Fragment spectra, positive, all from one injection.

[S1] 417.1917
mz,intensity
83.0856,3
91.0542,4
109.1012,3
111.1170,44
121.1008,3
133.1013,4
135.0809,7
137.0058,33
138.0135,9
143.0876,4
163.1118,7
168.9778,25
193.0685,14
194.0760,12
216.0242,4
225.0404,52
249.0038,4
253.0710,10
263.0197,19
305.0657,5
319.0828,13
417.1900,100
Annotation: Small ions: 163.1118 C11H15O+, 135.0809 C9H11O+, 133.1013 C10H13+, 121.1008 C9H13+, 111.1170 C8H15+, 109.1012 C8H13+, 91.0542 C7H7+, 83.0856 C6H11+. Formula: undetermined. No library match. RT 8.0 min.

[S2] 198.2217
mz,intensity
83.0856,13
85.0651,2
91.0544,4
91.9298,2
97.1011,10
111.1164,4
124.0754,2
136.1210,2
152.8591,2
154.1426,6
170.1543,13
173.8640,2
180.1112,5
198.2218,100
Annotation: The ion is C13H28N+. RT 8.0 min.

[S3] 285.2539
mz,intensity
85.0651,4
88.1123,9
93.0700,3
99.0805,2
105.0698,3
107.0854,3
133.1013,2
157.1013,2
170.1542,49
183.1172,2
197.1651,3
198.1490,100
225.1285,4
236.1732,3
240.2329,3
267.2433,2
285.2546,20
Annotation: [M+H]+ of C16H32N2O2; best candidate, uncertain: N,N'-dipentylhexanediamide, CCCCCNC(=O)CCCCC(=O)NCCCCC. Likely class: Fatty Acyls. (p = 0.56). RT 8.0 min.
Peak formulas, by exact mass: 285.2546 = precursor; 198.1490 = C11H20NO2+ (C5H13N lost); 170.1542 = C10H20NO+ (C6H13NO lost); 88.1123 = C5H14N+ (C11H19NO2 lost)
Candidates for C16H32N2O2 [M+H]+, with the chance of each: N,N'-dipentylhexanediamide, CCCCCNC(=O)CCCCC(=O)NCCCCC: 0.56; N,N'-bis(3-methylbutyl)hexanediamide, CC(C)CCNC(=O)CCCCC(=O)NCCC(C)C: 0.06; none of these: 0.38

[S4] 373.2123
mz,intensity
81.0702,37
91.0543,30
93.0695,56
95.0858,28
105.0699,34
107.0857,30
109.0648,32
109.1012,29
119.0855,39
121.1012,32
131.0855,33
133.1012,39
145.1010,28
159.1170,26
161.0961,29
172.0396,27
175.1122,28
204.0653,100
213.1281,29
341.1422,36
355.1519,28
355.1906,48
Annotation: Small ions: 159.1170 C12H15+, 145.1010 C11H13+, 133.1012 C10H13+, 131.0855 C10H11+, 121.1012 C9H13+, 119.0855 C9H11+, 109.1012 C8H13+, 109.0648 C7H9O+, 107.0857 C8H11+, 105.0699 C8H9+, 95.0858 C7H11+, 93.0695 C7H9+, 91.0543 C7H7+, 81.0702 C6H9+. Commonly read as 91.0543 (benzyl or tropylium), though other structures fit. Formula: undetermined. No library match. RT 8.0 min.

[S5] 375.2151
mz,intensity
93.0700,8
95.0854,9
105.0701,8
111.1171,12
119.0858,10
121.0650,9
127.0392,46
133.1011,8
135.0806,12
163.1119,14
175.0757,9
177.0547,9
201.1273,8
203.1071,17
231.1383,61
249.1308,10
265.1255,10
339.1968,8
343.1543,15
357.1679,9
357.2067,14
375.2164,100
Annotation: Ion C20H32NaO5+, likely [M+Na]+ of C20H32O5; structure open. Another ion of the same compound would help confirm this. (p = 0.86). RT 8.0 min.
Peak formulas, by exact mass: 375.2164 = precursor; 231.1383 = C15H19O2+ (C5H13NaO3 lost); 203.1071 = C13H15O2+ (C7H17NaO3 lost); 201.1273 = C14H17O+ (C6H15NaO4 lost); 177.0547 = C10H9O3+ (C10H23NaO2 lost); 175.0757 = C11H11O2+; 163.1119 = C11H15O+; 135.0806 = C9H11O+; 133.1011 = C10H13+; 127.0392 = C6H7O3+; 121.0650 = C8H9O+; 119.0858 = C9H11+; 111.1171 = C8H15+; 105.0701 = C8H9+; 95.0854 = C7H11+; 93.0700 = C7H9+

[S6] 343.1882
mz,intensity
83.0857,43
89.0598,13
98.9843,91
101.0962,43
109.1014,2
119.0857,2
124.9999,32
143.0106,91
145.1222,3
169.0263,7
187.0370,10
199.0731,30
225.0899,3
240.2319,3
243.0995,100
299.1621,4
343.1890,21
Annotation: [M+H]+ of C14H31O7P; best candidate, uncertain: bis(2-butoxyethyl) 2-hydroxyethyl phosphate, CCCCOCCOP(=O)(OCCO)OCCOCCCC. Likely class: Organic phosphoric acids and derivatives. (p = 0.63). RT 8.1 min.
Peak formulas, by exact mass: 343.1890 = precursor; 243.0995 = C8H20O6P+ (C6H12O lost); 199.0731 = C6H16O5P+ (C8H16O2 lost); 187.0370 = C4H12O6P+ (C10H20O lost); 169.0263 = C4H10O5P+ (C10H22O2 lost); 143.0106 = C2H8O5P+; 124.9999 = C2H6O4P+; 101.0962 = C6H13O+; 98.9843 = H4O4P+; 89.0598 = C4H9O2+; 83.0857 = C6H11+
Candidates for C14H31O7P [M+H]+, with the chance of each: bis(2-butoxyethyl) 2-hydroxyethyl phosphate, CCCCOCCOP(=O)(OCCO)OCCOCCCC: 0.63; CCCCOCCOCCOP(=O)(O)OCCOCCCC (in silico): 0.05; none of these: 0.32

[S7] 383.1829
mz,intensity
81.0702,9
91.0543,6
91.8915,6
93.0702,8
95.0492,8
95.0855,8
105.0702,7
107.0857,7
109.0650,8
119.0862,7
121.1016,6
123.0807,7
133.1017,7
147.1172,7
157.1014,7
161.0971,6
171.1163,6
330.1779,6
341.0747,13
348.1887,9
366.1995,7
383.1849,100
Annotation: Best ion formula, uncertain: C21H28NaO5+. (p = 0.85). RT 8.1 min.
Peak formulas, by exact mass: 383.1849 = precursor; 171.1163 = C13H15+; 161.0971 = C11H13O+; 157.1014 = C12H13+; 147.1172 = C11H15+; 133.1017 = C10H13+; 123.0807 = C8H11O+; 121.1016 = C9H13+; 119.0862 = C9H11+; 109.0650 = C7H9O+; 107.0857 = C8H11+; 105.0702 = C8H9+; 95.0855 = C7H11+; 95.0492 = C6H7O+; 93.0702 = C7H9+; 91.0543 = C7H7+; 81.0702 = C6H9+
Candidates for C21H28O5 [M+Na]+, with the chance of each: Aldosterone, CC12CCC(=O)C=C1CCC1C2C(O)CC2(C=O)C(C(=O)CO)CCC12: 0.32; none of these: 0.68

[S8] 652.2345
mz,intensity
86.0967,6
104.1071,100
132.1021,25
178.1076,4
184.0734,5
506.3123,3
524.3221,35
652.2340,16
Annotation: Small ions: 132.1021 C6H14NO2+, 104.1071 C5H14NO+, 86.0967 C5H12N+. Commonly read as 104.1071 (choline), though other structures fit. Formula: undetermined. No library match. RT 8.1 min.

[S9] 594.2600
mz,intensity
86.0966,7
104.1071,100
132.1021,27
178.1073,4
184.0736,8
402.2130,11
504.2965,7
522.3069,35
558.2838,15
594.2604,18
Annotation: Best ion formula, uncertain: C28H46KNO8P+. Another ion of the same compound would help confirm this. (p = 0.56). RT 8.1 min.
Peak formulas, by exact mass: 594.2604 = precursor; 178.1073 = C7H16NO4+; 132.1021 = C6H14NO2+; 104.1071 = C5H14NO+; 86.0966 = C5H12N+

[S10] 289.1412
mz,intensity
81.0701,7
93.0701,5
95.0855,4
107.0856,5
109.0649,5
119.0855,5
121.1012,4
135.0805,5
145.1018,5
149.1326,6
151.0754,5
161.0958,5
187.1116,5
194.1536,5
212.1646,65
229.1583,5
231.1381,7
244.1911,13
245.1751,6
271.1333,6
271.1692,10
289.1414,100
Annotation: Ion C15H22NaO4+, likely [M+Na]+ of C15H22O4; structure open. RT 8.1 min.

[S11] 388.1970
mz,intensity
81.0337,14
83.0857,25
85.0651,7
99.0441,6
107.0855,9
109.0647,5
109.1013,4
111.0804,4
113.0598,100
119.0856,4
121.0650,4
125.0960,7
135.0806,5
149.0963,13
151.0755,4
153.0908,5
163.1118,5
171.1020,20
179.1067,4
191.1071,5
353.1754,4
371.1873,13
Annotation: Best ion formula, uncertain: C18H30NO8+. (p = 0.51). RT 8.1 min.
Peak formulas, by exact mass: 191.1071 = C12H15O2+ (C6H15NO6 lost); 179.1067 = C11H15O2+; 171.1020 = C9H15O3+; 163.1118 = C11H15O+; 153.0908 = C9H13O2+; 151.0755 = C9H11O2+; 149.0963 = C10H13O+; 135.0806 = C9H11O+; 125.0960 = C8H13O+; 119.0856 = C9H11+; 113.0598 = C6H9O2+; 111.0804 = C7H11O+; 109.1013 = C8H13+; 109.0647 = C7H9O+; 107.0855 = C8H11+; 99.0441 = C5H7O2+; 85.0651 = C5H9O+; 83.0857 = C6H11+; 81.0337 = C5H5O+

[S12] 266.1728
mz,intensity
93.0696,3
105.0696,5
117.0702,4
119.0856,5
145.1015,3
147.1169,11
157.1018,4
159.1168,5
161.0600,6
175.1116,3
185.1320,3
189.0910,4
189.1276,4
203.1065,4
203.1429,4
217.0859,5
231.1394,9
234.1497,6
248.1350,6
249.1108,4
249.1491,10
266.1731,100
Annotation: The ion is C13H25NNaO3+. Another ion of the same compound would help confirm this. RT 8.2 min.

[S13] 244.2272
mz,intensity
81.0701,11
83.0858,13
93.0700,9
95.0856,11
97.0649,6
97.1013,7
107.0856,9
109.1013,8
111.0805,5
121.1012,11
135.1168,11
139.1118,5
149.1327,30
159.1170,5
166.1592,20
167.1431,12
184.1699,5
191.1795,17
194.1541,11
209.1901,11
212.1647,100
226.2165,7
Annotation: The ion is C14H30NO2+. (p = 0.97). RT 8.2 min.
Peak formulas, by exact mass: 226.2165 = C14H28NO+ (H2O lost); 209.1901 = C14H25O+ (H2O + NH3 lost); 191.1795 = C14H23+ (2 H2O + NH3 lost); 184.1699 = C11H22NO+ (C3H8O lost); 167.1431 = C11H19O+ (C3H11NO lost); 166.1592 = C11H20N+ (C3H10O2 lost); 149.1327 = C11H17+ (C3H13NO2 lost); 121.1012 = C9H13+ (C5H17NO2 lost); 111.0805 = C7H11O+ (C7H19NO lost); 109.1013 = C8H13+ (C6H17NO2 lost); 107.0856 = C8H11+ (C6H19NO2 lost); 97.1013 = C7H13+ (C7H17NO2 lost); 97.0649 = C6H9O+ (C8H21NO lost); 95.0856 = C7H11+ (C7H19NO2 lost); 93.0700 = C7H9+ (C7H21NO2 lost); 83.0858 = C6H11+ (C8H19NO2 lost); 81.0701 = C6H9+ (C8H21NO2 lost)

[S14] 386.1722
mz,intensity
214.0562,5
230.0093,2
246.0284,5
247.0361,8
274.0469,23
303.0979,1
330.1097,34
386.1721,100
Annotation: Best ion formula, uncertain: C21H28N3S2+. (p = 0.59). RT 8.2 min.
Peak formulas, by exact mass: 386.1721 = precursor; 330.1097 = C17H20N3S2+ (C4H8 lost); 274.0469 = C13H12N3S2+ (C8H16 lost); 247.0361 = C12H11N2S2+ (C9H17N lost); 246.0284 = C12H10N2S2+•; 230.0093 = C12H8NS2+ (C9H20N2 lost); 214.0562 = C12H10N2S+•

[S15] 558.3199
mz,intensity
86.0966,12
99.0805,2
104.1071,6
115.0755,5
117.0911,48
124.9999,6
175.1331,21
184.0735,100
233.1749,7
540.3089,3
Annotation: A weak lead: LPC 20:5;O, C28H48NO8P, [M+H]+. (p = 0.61). RT 8.2 min.
Peak formulas, by exact mass: 233.1749 = C12H25O4+; 184.0735 = C5H15NO4P+; 175.1331 = C9H19O3+; 124.9999 = C2H6O4P+; 117.0911 = C6H13O2+; 115.0755 = C6H11O2+; 104.1071 = C5H14NO+; 86.0966 = C5H12N+

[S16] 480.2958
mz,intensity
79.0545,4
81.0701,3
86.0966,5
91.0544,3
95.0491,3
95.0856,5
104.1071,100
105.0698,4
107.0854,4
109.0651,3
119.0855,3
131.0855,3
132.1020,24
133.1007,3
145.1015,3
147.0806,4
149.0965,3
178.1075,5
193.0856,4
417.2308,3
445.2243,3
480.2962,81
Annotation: Best ion formula, uncertain: C26H42NO7+. This scan alone may not settle the call. (p = 0.85). RT 8.2 min.
Peak formulas, by exact mass: 480.2962 = precursor; 178.1075 = C7H16NO4+; 147.0806 = C10H11O+; 132.1020 = C6H14NO2+; 107.0854 = C8H11+; 104.1071 = C5H14NO+; 95.0856 = C7H11+; 86.0966 = C5H12N+
Candidates for C26H38O7 [M+NH4]+, with the chance of each: COC1=C(OC)C(OC(C)=O)C(CC=C(C)CCC=C(C)CC2CC(C)C(=O)O2)C(C)C1=O: 0.14; none of these: 0.86

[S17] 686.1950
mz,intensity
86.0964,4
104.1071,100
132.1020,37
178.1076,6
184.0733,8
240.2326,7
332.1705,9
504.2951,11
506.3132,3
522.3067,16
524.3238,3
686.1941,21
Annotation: Small ions: 132.1020 C6H14NO2+, 104.1071 C5H14NO+. Commonly read as 104.1071 (choline), though other structures fit. Formula: undetermined. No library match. RT 8.3 min.

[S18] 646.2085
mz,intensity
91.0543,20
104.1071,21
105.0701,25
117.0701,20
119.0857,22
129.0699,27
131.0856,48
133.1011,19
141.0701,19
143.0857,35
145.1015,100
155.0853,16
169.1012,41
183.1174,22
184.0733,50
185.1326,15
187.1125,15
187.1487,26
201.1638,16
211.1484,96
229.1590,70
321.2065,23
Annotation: Small ions: 169.1012 C13H13+, 155.0853 C12H11+, 145.1015 C11H13+, 143.0857 C11H11+, 141.0701 C11H9+, 133.1011 C10H13+, 131.0856 C10H11+, 129.0699 C10H9+, 119.0857 C9H11+, 117.0701 C9H9+, 105.0701 C8H9+, 104.1071 C5H14NO+, 91.0543 C7H7+. Commonly read as 104.1071 (choline), 91.0543 (benzyl or tropylium), though other structures fit. Tentative formulas, best first: C38H32NO9+, score 0.18. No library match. RT 8.3 min.

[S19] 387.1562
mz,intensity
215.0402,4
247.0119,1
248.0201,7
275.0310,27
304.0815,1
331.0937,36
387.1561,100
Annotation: Best ion formula, uncertain: C21H27N2OS2+. (p = 0.54). RT 8.3 min.
Peak formulas, by exact mass: 387.1561 = precursor; 331.0937 = C17H19N2OS2+ (C4H8 lost); 275.0310 = C13H11N2OS2+ (C8H16 lost); 248.0201 = C12H10NOS2+ (C9H17N lost); 215.0402 = C12H9NOS+•

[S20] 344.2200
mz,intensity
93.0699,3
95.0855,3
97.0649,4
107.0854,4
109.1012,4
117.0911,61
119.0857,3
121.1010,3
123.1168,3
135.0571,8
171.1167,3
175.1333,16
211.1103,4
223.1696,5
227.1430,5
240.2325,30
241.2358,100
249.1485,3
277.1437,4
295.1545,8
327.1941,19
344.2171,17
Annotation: Mass differences fit NH3 to 327.1941. Small ions: 117.0911 C6H13O2+. Formula: undetermined. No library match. RT 8.3 min.

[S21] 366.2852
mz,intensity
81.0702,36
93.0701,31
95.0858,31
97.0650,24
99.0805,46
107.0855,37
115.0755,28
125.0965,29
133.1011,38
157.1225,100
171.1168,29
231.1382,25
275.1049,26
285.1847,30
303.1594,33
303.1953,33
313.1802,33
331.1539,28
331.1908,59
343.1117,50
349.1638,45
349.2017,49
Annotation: Ion C18H40NO6+, likely [M+NH4]+ of C18H36O6; structure open. This scan alone may not settle the call. (p = 0.89). RT 8.3 min.
Peak formulas, by exact mass: 171.1168 = C13H15+ (C5H25NO6 lost); 157.1225 = C9H17O2+; 133.1011 = C10H13+; 125.0965 = C8H13O+; 115.0755 = C6H11O2+; 107.0855 = C8H11+; 99.0805 = C6H11O+; 97.0650 = C6H9O+; 95.0858 = C7H11+; 93.0701 = C7H9+; 81.0702 = C6H9+

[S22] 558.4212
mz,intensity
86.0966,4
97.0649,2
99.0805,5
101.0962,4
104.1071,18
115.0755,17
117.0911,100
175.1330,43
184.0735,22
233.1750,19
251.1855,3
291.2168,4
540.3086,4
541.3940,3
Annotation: [M+NH4]+ of C27H56O10; best candidate, uncertain: PPG (9), CC(O)COC(C)COC(C)COC(C)COC(C)COC(C)COC(C)COC(C)COC(C)CO. Likely class: Organooxygen compounds. (p = 0.66). RT 8.3 min.
Peak formulas, by exact mass: 291.2168 = C15H31O5+; 233.1750 = C12H25O4+; 184.0735 = C9H12O4+•; 175.1330 = C9H19O3+; 117.0911 = C6H13O2+; 115.0755 = C6H11O2+; 101.0962 = C6H13O+; 99.0805 = C6H11O+
Candidates for C27H56O10 [M+NH4]+, with the chance of each: PPG (9), CC(O)COC(C)COC(C)COC(C)COC(C)COC(C)COC(C)COC(C)COC(C)CO: 0.66; none of these: 0.34

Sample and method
Source given for the study: Ocean Environmental Samples
Mass spectrometer: Q Exactive
Sample metadata: method: Q Exactive
Dataset: 220420 EcoHABMBARI0421 EnvMetabOrbi
Keywords: Ocean
